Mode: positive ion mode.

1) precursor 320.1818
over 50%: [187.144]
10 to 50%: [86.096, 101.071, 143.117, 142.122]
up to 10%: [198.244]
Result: Ion C13H26N3O6+, likely [M+H]+ of C13H25N3O6; structure open. Likely class: Polypeptides. Eluted at 2.9 min.
Peaks: 187.144 C9H19N2O2+ (loss of C4H7NO4); 143.117 C7H15N2O+ (loss of C6H11NO5); 142.122 C8H16NO+ (loss of C5H10N2O5); 101.071 C4H9N2O+; 86.096 C5H12N+
Possible structures for C13H25N3O6 [M+H]+ (probability): Thr-Leu-Ser, CC(C)CC(NC(=O)C(N)C(C)O)C(=O)NC(CO)C(=O)O, p=6%; Thr-Ile-Ser, CCC(C)C(NC(=O)C(N)C(C)O)C(=O)NC(CO)C(=O)O, p=4%; not listed, p=90%

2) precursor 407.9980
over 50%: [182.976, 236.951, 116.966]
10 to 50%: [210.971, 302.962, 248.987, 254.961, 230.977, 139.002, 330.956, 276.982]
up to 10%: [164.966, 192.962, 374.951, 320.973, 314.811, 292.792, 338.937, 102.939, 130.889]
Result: Likely inorganic or metal-containing ion. Eluted at 2.9 min.

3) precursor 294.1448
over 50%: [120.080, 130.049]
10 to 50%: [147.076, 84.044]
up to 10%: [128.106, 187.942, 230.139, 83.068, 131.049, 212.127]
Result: [M+H]+ of C14H19N3O4; probably Phe-Gln, NC(=O)CCC(NC(=O)C(N)Cc1ccccc1)C(=O)O or a near isomer. Likely class: Carboxylic acids and derivatives. Eluted at 3.1 min.
Peaks: 212.127 C11H18NO3+ (loss of C3H2N2O); 147.076 C5H11N2O3+ (loss of C9H9NO); 131.049 C9H7O+ (loss of C5H13N3O3); 130.049 C5H8NO3+ (loss of C9H12N2O); 128.106 C7H14NO+ (loss of C7H6N2O3); 120.080 C8H10N+ (loss of C6H10N2O4); 84.044 C4H6NO+
Possible structures for C14H19N3O4 [M+H]+ (probability): Phe-Gln, NC(=O)CCC(NC(=O)C(N)Cc1ccccc1)C(=O)O, p=89%; not listed, p=11%

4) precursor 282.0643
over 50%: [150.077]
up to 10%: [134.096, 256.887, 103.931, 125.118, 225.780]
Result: Composition C9H16NO7S+; not identified further. This ion alone may not settle the call. Eluted at 3.2 min.

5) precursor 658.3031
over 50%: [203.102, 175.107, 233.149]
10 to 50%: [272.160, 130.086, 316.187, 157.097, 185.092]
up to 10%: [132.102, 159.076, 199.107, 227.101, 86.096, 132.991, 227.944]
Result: By mass alone: 159.076 C6H11N2O3+, 132.102 C6H14NO2+, 130.086 C6H12NO2+, 86.096 C5H12N+. Candidate ion formulas, none certain: C26H48N3O16+ (88% of fragment height). Eluted at 3.3 min.

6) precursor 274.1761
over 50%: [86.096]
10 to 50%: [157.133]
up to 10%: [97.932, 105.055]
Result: Best ion formula, uncertain: C12H24N3O4+. Eluted at 3.6 min.
Peaks: 157.133 C8H17N2O+ (loss of C4H7NO3); 105.055 C4H9O3+ (loss of C8H15N3O); 86.096 C5H12N+ (loss of C7H12N2O4)
Possible structures for C12H23N3O4 [M+H]+ (probability): Ala-Leu-Ala, CC(C)CC(NC(=O)C(C)N)C(=O)NC(C)C(=O)O, p=35%; Leu-Ala-Ala, CC(C)CC(N)C(=O)NC(C)C(=O)NC(C)C(=O)O, p=9%; Ala-Ile-Ala, CCC(C)C(NC(=O)C(C)N)C(=O)NC(C)C(=O)O, p=4%; not listed, p=52%

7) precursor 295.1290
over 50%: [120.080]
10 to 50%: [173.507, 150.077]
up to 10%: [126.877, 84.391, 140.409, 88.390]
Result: Ion C14H19N2O5+, likely [M+H]+ of C14H18N2O5; structure open. Likely class: Carboxylic acids and derivatives. Eluted at 3.6 min.
Peaks: 120.080 C8H10N+ (loss of C6H9NO5)

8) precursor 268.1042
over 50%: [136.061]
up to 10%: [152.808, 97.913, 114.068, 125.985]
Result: Ion C10H14N5O4+, likely [M+H]+ of C10H13N5O4; structure open. Eluted at 3.6 min.
Peaks: 136.061 C5H6N5+ (loss of C5H8O4)
Possible structures for C10H13N5O4 [M+H]+ (probability): 2-(hydroxymethyl)-5-(2-imino-1H-purin-9-yl)oxolane-3,4-diol, N=c1nc2c(c[nH]1)ncn2C1OC(CO)C(O)C1O, p=12%; Adenosine, Nc1ncnc2c1ncn2C1OC(CO)C(O)C1O, p=8%; Nc1nncc2c1ncn2C1OC(CO)C(O)C1O, p=4%; not listed, p=76%

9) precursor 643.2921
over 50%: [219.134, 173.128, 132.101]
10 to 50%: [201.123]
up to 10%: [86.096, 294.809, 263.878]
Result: By mass alone: 173.128 C8H17N2O2+, 132.101 C6H14NO2+, 86.096 C5H12N+. Candidate ion formulas, none certain: C26H47N2O16+ (88% of fragment height). Eluted at 3.9 min.

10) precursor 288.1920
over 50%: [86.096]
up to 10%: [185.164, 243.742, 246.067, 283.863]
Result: Ion C13H26N3O4+, likely [M+H]+ of C13H25N3O4; structure open. Eluted at 3.9 min.
Peaks: 185.164 C10H21N2O+ (loss of C3H5NO3); 86.096 C5H12N+

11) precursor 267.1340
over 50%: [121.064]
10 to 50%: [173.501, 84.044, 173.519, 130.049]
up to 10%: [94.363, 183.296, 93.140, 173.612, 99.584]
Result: Ion C13H19N2O4+, likely [M+H]+ of C13H18N2O4; structure open. Likely class: Carboxylic acids and derivatives. Eluted at 4.5 min.
Peaks: 130.049 C5H8NO3+ (loss of C8H11NO); 121.064 C8H9O+ (loss of C5H10N2O3); 84.044 C4H6NO+ (loss of C9H13NO3)
Possible structures for C13H18N2O4 [M+H]+ (probability): gamma-glutamyltyramine, NC(CCC(=O)NCCc1ccc(O)cc1)C(=O)O, p=56%; not listed, p=44%

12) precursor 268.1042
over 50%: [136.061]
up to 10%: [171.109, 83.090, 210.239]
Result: Ion C10H14N5O4+, likely [M+H]+ of C10H13N5O4; structure open. Eluted at 5.0 min.
Peaks: 136.061 C5H6N5+ (loss of C5H8O4)
Possible structures for C10H13N5O4 [M+H]+ (probability): 2-(hydroxymethyl)-5-(2-imino-1H-purin-9-yl)oxolane-3,4-diol, N=c1nc2c(c[nH]1)ncn2C1OC(CO)C(O)C1O, p=12%; Adenosine, Nc1ncnc2c1ncn2C1OC(CO)C(O)C1O, p=5%; 2-(6-aminopurin-9-yl)oxane-3,4,5-triol, Nc1ncnc2c1ncn2C1OCC(O)C(O)C1O, p=5%; not listed, p=78%

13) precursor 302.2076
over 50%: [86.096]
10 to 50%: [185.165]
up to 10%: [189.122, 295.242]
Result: Ion C14H28N3O4+, likely [M+H]+ of C14H27N3O4; structure open. Eluted at 5.0 min.
Peaks: 189.122 C8H17N2O3+ (loss of C6H11NO); 185.165 C10H21N2O+ (loss of C4H7NO3); 86.096 C5H12N+
Possible structures for C14H27N3O4 [M+H]+ (probability): CC(C)CC(N)C(=O)NCC(=O)NC(CC(C)C)C(=O)O, p=28%; Leu-Val-Ala, CC(C)CC(N)C(=O)NC(C(=O)NC(C)C(=O)O)C(C)C, p=9%; Ile-Leu-Gly, CCC(C)C(N)C(=O)NC(CC(C)C)C(=O)NCC(=O)O, p=4%; Ile-Ile-Gly, CCC(C)C(N)C(=O)NC(C(=O)NCC(=O)O)C(C)CC, p=4%; not listed, p=55%

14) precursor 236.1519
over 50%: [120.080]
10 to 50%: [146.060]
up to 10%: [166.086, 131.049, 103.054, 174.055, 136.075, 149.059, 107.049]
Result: By mass alone: 166.086 C9H12NO2+. Eluted at 5.7 min.

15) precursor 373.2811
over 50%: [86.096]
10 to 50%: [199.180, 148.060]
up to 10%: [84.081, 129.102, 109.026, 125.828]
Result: [M+H]+ of C18H36N4O4; probably isoleucylisoleucyllysine, CCC(C)C(N)C(=O)NC(C(=O)NC(CCCCN)C(=O)O)C(C)CC or a near isomer. Likely class: Polypeptides. Eluted at 5.8 min.
Peaks: 199.180 C11H23N2O+ (loss of C7H14N2O3); 148.060 C5H10NO4+; 129.102 C6H13N2O+; 86.096 C5H12N+; 84.081 C5H10N+

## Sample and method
Organism or sample type: Sorghum bicolor
MS platform: Orbitrap Fusion
Preparation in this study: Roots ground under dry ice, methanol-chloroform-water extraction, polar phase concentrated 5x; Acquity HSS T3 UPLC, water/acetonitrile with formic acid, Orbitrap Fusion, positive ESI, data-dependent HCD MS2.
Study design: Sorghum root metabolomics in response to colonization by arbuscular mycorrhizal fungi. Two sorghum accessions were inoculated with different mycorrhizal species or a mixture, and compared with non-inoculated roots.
Sample metadata: material: root; method: HSS T3 reversed-phase LC, positive ESI, Orbitrap Fusion; strain: accession PI56
Project: Sorghum Root Metabolomics
